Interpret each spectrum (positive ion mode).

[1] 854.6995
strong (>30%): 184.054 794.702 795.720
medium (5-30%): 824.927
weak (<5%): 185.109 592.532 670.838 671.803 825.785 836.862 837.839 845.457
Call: Ion formula probably C50H97NO7P+. A better scan would help confirm this. It comes off at 24.2 min.

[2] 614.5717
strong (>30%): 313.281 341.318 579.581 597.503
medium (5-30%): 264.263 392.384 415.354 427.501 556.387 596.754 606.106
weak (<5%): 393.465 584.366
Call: The ion is C37H76NO5+. A better scan would help confirm this. It comes off at 24.3 min.

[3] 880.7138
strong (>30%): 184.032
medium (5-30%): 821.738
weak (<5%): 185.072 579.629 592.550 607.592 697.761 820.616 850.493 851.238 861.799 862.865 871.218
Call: Probably PC O-44:4, C52H98NO7P, as [M+H]+. A better scan would help confirm this. It comes off at 24.3 min.

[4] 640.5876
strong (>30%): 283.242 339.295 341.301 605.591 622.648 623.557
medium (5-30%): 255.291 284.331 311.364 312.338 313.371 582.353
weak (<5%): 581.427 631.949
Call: Ion formula probably C39H78NO5+. It comes off at 24.3 min.

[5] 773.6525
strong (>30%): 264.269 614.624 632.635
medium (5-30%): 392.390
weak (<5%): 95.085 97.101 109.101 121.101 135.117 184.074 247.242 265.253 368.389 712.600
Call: Probably PE-Cer 42:1;O2, C44H89N2O6P, as [M+H]+. It comes off at 24.4 min.
Peak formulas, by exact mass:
- 632.635: C42H82NO2+
- 614.624: C42H80NO+
- 392.390: C26H50NO+
- 264.269: C18H34N+
- 184.074: C5H15NO4P+

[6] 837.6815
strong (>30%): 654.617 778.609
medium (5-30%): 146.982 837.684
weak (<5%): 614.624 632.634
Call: Probably SM 42:1;O2, C47H95N2O6P, as [M+Na]+. It comes off at 24.4 min.
Peak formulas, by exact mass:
- 837.684: C47H95N2NaO6P+ (precursor)
- 778.609: C44H86NNaO6P+
- 146.982: C2H5NaO4P+

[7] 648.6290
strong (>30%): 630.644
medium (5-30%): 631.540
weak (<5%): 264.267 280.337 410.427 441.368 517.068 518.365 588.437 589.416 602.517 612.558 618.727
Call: Ion formula probably C42H82NO3+. A better scan would help confirm this. Some main peaks are unassigned, so the spectrum may be mixed. It comes off at 24.6 min.

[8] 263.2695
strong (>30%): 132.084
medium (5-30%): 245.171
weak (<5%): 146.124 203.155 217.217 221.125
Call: Ion formula probably C14H35N2O2+. A better scan would help confirm this. It comes off at 24.6 min.

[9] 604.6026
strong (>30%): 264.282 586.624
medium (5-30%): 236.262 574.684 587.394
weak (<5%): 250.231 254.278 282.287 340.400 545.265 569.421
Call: The ion is C40H78NO2+. A better scan would help confirm this. Some main peaks are unassigned, so the spectrum may be mixed. It comes off at 24.7 min.

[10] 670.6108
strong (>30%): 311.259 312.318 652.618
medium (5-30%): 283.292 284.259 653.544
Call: Ion formula probably C42H81NNaO3+. Another ion of the same compound would help confirm this. It comes off at 24.7 min.

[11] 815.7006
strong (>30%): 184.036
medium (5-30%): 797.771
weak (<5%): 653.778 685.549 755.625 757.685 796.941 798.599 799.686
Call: Ion formula probably C47H96N2O6P+. It comes off at 24.7 min.
Peak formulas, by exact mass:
- 184.036: C4H11NO5P+

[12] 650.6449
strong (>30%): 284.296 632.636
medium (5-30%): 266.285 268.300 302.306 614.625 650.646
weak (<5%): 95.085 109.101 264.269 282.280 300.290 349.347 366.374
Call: Tentatively the lipid Cer 42:1;O2 (C42H83NO3, [M+H]+). It comes off at 24.8 min.
Peak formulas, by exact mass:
- 650.646: C42H84NO3+ (precursor)
- 632.636: C42H82NO2+
- 614.625: C42H80NO+
- 302.306: C18H40NO2+
- 284.296: C18H38NO+
- 268.300: C18H38N+
- 266.285: C18H36N+

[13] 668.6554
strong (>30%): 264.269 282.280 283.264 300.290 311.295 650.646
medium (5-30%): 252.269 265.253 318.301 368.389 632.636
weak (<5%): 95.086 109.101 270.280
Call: Probably Cer 42:0;O3, C42H85NO4, as [M+H]+. It comes off at 24.9 min.
Peak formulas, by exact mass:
- 650.646: C42H84NO3+
- 632.636: C42H82NO2+
- 368.389: C24H50NO+
- 318.301: C18H40NO3+
- 311.295: C20H39O2+
- 300.290: C18H38NO2+
- 283.264: C18H35O2+
- 282.280: C18H36NO+
- 265.253: C18H33O+
- 264.269: C18H34N+
- 252.269: C17H34N+
- 95.086: C7H11+

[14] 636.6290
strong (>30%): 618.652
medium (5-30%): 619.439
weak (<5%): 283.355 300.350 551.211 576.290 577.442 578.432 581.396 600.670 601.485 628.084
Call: Ion formula probably C41H82NO3+. Another ion of the same compound would help confirm this. Some main peaks are unassigned, so the spectrum may be mixed. It comes off at 24.9 min.

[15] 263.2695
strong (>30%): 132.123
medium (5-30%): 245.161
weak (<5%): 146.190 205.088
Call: Ion formula probably C14H35N2O2+. A better scan would help confirm this. Some main peaks are unassigned, so the spectrum may be mixed. It comes off at 25.0 min.

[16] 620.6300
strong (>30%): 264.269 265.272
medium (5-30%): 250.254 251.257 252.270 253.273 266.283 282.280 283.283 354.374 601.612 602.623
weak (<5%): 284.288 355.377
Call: Reads as inorganic or metal-containing ion. A better scan would help confirm this. It comes off at 25.0 min.

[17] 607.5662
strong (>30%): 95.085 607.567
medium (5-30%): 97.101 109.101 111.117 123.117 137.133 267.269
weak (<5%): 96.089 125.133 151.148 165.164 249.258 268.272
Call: The ion is C39H75O4+. Class: Glycerolipids. It comes off at 25.0 min.
Peak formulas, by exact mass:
- 607.567: C39H75O4+ (precursor)
- 267.269: C18H35O+
- 249.258: C18H33+
- 165.164: C12H21+
- 151.148: C11H19+
- 137.133: C10H17+
- 125.133: C9H17+
- 123.117: C9H15+
- 111.117: C8H15+
- 109.101: C8H13+
- 97.101: C7H13+
- 95.085: C7H11+

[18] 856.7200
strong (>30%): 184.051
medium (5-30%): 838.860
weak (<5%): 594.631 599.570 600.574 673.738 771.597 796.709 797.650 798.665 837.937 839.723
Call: Ion formula probably C50H99NO7P+. A better scan would help confirm this. It comes off at 25.1 min.
Peak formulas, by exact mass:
- 184.051: C12H8O2+•

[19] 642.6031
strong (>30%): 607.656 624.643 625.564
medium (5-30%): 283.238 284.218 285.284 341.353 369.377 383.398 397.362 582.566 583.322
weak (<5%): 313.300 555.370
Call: Ion formula probably C39H80NO5+. It comes off at 25.1 min.

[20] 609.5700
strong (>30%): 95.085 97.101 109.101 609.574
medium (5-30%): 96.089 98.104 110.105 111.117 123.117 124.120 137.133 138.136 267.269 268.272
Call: By mass alone: 137.133 C10H17+, 123.117 C9H15+, 111.117 C8H15+, 109.101 C8H13+, 97.101 C7H13+, 95.085 C7H11+. Candidate ion formulas, none certain: C41H73N2O+ (score 0.14, explains 63%). It comes off at 25.1 min.

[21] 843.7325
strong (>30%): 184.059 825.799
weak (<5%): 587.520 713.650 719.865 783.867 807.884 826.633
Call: Ion formula probably C49H100N2O6P+. A better scan would help confirm this. It comes off at 25.1 min.

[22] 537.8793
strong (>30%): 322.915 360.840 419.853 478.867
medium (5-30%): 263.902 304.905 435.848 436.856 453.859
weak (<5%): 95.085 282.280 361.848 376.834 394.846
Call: Reads as inorganic or metal-containing ion. It comes off at 25.2 min.

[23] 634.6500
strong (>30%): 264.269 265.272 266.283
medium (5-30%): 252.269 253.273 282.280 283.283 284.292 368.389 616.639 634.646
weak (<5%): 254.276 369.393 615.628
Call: Ion formula probably C42H84NO2+. It comes off at 25.3 min.
Peak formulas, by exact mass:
- 634.646: C42H84NO2+ (precursor)
- 616.639: C42H82NO+
- 368.389: C24H50NO+
- 282.280: C18H36NO+
- 266.283: C18H36N+
- 264.269: C18H34N+
- 252.269: C17H34N+
Chance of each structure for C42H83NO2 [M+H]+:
- N-[(E,2S,3R)-3-hydroxyoctadec-4-en-2-yl]tetracosanamide, CCCCCCCCCCCCCC=CC(O)C(C)NC(=O)CCCCCCCCCCCCCCCCCCCCCCC (0.12)
- CCCCCCCCCCCCCC=CC(O)CCNC(=O)CCCCCCCCCCCCCCCCCCCCCCC (in silico) (0.05)
- CCCCCCCCCCCCCC=CCC(CO)NC(=O)CCCCCCCCCCCCCCCCCCCCCCC (in silico) (0.03)
- other (0.80)

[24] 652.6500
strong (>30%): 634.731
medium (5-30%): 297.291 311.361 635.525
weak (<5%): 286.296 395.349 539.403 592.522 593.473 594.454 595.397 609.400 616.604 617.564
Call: Ion formula probably C42H84NO3+. What was isolated is the M+2 isotope of that ion. It comes off at 25.4 min.

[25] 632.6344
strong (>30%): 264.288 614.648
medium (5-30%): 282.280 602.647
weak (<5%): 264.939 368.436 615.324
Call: The ion is C42H82NO2+. A better scan would help confirm this. Some main peaks are unassigned, so the spectrum may be mixed. It comes off at 25.4 min.

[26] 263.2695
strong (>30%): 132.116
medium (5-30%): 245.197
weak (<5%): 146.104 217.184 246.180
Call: Ion formula probably C14H35N2O2+. A better scan would help confirm this. Some main peaks are unassigned, so the spectrum may be mixed. It comes off at 25.4 min.

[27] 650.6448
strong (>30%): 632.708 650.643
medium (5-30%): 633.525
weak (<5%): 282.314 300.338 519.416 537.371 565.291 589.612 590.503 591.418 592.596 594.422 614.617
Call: The ion is C42H84NO3+. A better scan would help confirm this. Some main peaks are unassigned, so the spectrum may be mixed. It comes off at 25.5 min.

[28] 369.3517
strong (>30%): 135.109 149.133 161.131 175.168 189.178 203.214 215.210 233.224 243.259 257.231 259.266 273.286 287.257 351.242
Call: The ion is C27H45+. A better scan would help confirm this. It comes off at 25.6 min.

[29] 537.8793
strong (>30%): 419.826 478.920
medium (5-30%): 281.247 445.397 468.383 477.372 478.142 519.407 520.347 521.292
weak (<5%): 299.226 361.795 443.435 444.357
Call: Reads as inorganic or metal-containing ion. A better scan would help confirm this. It comes off at 25.7 min.

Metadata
Species: Homo sapiens
Mass spectrometer: LTQ Velos ETD
Sample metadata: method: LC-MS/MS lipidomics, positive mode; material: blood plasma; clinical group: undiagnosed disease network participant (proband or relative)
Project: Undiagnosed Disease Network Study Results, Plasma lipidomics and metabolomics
